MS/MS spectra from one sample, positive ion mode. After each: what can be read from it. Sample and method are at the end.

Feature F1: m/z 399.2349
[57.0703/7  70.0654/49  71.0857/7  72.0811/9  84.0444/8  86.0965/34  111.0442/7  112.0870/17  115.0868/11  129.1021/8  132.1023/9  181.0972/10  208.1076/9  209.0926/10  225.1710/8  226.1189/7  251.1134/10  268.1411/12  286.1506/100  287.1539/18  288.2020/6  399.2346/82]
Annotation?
Low-mass fragments fit 112.0870 C5H10N3+, 86.0965 C5H12N+, 70.0654 C4H8N+. Commonly read as 86.0965 (leucine or isoleucine immonium), 70.0654 (proline immonium), though other structures fit. Candidate ion formulas, none certain: C17H31N6O5+ 0.25. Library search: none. Elutes at 2.1 min.

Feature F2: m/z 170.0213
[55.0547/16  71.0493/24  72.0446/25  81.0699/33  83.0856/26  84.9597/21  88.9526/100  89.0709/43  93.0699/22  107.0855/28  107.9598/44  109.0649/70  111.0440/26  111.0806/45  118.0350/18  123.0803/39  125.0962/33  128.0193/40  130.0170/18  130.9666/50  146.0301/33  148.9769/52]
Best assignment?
Losses from the precursor: H3PO4 to 72.0446. Low-mass fragments fit 72.0446 C3H6NO+. Formula: undetermined. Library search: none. Elutes at 2.2 min.

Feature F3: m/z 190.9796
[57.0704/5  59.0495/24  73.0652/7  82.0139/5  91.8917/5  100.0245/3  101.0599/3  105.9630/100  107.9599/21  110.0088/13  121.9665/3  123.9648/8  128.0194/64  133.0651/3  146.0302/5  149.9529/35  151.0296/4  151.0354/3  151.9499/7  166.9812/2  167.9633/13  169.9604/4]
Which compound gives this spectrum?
Formula: undetermined. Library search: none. Elutes at 3.1 min.

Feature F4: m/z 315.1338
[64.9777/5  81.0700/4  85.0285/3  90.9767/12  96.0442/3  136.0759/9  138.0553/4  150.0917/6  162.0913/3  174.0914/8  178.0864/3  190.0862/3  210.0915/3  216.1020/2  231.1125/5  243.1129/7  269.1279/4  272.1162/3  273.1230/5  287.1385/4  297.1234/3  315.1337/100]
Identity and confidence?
Losses from the precursor: H2O to 297.1234, CO to 287.1385, C2H2O to 273.1230, CH2O2 to 269.1279. Best ion formula, uncertain: C17H19N2O4+. Elutes at 4.0 min.

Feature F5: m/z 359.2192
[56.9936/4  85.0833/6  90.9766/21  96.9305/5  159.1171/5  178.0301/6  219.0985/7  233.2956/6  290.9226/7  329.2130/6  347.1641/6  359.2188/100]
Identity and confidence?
Best ion formula, uncertain: C20H32NaO4+. Elutes at 5.1 min.

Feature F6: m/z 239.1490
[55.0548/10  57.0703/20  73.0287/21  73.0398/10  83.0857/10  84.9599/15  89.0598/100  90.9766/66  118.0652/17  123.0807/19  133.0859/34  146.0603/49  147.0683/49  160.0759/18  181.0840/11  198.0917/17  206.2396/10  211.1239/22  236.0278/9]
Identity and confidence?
[M+H]+ of C10H22O6; best candidate, uncertain: pentaethylene glycol, OCCOCCOCCOCCOCCO. Elutes at 5.3 min.

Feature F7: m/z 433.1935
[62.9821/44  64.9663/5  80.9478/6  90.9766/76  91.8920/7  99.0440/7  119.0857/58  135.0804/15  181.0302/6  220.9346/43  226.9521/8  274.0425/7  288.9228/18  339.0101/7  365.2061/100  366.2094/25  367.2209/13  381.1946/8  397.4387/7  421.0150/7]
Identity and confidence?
Low-mass fragments fit 135.0804 C9H11O+, 119.0857 C9H11+, 99.0440 C5H7O2+. Formula: undetermined. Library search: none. Elutes at 5.5 min.

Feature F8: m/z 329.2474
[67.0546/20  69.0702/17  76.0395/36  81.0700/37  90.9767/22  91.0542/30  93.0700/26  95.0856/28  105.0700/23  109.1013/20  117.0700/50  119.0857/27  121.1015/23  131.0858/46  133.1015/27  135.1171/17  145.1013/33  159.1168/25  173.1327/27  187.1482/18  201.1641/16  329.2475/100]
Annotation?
Probably FA 22:5;O, C22H34O3, as [M+H-H2O]+. Elutes at 5.5 min.

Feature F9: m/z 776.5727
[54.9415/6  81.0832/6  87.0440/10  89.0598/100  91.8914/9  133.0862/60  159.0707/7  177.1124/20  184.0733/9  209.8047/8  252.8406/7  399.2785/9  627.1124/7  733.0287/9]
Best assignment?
Best ion formula, uncertain: C38H82NO14+. Elutes at 5.8 min.
Structure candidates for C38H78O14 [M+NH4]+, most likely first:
  CCCCCCCCCCCCOCCOCCOCCOCCOCCOCCOCCOCCOCCOCCOCCOCCOCCO 0.42
  not listed 0.58

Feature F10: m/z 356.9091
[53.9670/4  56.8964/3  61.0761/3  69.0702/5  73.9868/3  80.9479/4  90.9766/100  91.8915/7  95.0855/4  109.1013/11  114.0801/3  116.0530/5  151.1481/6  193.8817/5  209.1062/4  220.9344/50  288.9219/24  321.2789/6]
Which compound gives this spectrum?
Low-mass fragments fit 151.1481 C11H19+, 109.1013 C8H13+, 69.0702 C5H9+. Formula: undetermined. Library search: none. Elutes at 6.1 min.

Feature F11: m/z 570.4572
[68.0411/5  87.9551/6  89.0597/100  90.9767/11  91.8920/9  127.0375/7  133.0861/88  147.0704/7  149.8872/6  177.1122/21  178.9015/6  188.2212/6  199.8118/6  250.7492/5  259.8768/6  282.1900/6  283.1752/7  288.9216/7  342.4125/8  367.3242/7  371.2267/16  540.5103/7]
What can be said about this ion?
Best ion formula, uncertain: C29H64NO9+. The call may need more than this one scan. Elutes at 6.4 min.

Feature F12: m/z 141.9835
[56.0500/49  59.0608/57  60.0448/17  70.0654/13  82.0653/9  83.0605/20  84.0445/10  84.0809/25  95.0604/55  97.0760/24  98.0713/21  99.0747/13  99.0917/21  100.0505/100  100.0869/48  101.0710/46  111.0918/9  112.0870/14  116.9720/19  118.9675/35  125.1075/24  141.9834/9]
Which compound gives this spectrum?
Formula: undetermined. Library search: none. Elutes at 7.6 min.

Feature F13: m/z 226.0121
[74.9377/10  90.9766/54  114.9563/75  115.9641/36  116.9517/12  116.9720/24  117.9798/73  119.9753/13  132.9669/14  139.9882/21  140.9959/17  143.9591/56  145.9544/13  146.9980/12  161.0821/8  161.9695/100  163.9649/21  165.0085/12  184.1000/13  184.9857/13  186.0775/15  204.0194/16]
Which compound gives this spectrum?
Likely inorganic or metal-containing ion. Elutes at 8.0 min.

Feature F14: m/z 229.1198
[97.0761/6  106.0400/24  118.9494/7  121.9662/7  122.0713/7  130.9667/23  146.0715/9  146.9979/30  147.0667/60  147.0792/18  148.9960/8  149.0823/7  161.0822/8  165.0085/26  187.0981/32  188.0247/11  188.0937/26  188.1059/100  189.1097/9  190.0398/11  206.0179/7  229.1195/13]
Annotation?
Best ion formula, uncertain: C11H13N6+. The call may need more than this one scan. Elutes at 8.0 min.

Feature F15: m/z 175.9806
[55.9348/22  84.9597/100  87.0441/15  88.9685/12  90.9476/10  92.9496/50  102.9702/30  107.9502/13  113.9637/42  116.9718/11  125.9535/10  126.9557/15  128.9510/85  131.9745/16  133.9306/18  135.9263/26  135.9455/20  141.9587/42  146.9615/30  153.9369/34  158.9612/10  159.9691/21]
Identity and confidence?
Likely inorganic or metal-containing ion. Elutes at 8.4 min.

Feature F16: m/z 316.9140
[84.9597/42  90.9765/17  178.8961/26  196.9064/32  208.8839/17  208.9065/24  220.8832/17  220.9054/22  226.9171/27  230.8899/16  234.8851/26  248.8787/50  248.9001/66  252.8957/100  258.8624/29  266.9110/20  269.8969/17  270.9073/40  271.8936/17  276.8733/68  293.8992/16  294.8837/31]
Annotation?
Losses from the precursor: CH3NO to 271.8936. Formula: undetermined. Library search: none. Elutes at 8.4 min.

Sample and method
Study organism: Homo sapiens
MS platform: Q Exactive
Study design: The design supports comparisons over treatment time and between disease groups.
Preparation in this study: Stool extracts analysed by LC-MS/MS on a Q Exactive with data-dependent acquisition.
Sample metadata: clinical group: inflammatory bowel disease; time: week 2
Study: Untargeted Metabolomics Samples UCSD
